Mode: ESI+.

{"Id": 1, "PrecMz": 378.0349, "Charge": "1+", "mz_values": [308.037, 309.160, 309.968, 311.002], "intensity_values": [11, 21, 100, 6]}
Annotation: Reads as inorganic or metal-containing ion. This scan alone may not settle the call. Retention 402 s. Energy setting: 35.

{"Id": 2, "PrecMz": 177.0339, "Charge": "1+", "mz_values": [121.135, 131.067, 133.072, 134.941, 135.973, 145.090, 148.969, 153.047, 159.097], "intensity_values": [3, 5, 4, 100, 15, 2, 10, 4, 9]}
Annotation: Reads as inorganic or metal-containing ion. This scan alone may not settle the call. Retention 403 s. Energy setting: 35.

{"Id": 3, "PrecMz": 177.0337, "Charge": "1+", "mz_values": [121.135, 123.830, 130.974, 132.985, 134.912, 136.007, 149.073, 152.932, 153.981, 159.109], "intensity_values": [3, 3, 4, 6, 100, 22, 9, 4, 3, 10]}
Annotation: Reads as inorganic or metal-containing ion. This scan alone may not settle the call. Retention 401 s. Energy setting: 35.

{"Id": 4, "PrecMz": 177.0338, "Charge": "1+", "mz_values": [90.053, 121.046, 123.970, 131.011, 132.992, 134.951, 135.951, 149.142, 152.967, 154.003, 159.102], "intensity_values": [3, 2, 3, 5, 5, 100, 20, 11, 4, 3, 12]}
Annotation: Reads as inorganic or metal-containing ion. This scan alone may not settle the call. Retention 409 s. Energy setting: 35.

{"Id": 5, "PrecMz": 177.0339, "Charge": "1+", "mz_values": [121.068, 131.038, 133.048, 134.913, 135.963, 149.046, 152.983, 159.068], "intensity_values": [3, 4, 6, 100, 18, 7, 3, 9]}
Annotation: Reads as inorganic or metal-containing ion. Retention 407 s. Energy setting: 35.

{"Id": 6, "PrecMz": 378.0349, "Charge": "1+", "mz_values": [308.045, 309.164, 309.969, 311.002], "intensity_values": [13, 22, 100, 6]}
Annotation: Reads as inorganic or metal-containing ion. This scan alone may not settle the call. Retention 406 s. Energy setting: 35.

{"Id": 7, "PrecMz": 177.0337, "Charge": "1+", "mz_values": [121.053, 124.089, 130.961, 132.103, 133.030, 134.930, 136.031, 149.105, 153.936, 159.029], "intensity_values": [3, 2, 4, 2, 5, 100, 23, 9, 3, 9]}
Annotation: Reads as inorganic or metal-containing ion. Retention 405 s. Energy setting: 35.

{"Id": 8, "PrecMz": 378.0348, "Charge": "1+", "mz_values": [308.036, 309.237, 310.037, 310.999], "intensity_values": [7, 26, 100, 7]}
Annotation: Reads as inorganic or metal-containing ion. This scan alone may not settle the call. Retention 408 s. Energy setting: 35.

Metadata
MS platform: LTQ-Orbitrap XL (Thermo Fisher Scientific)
Sample metadata: blank or medium control
Data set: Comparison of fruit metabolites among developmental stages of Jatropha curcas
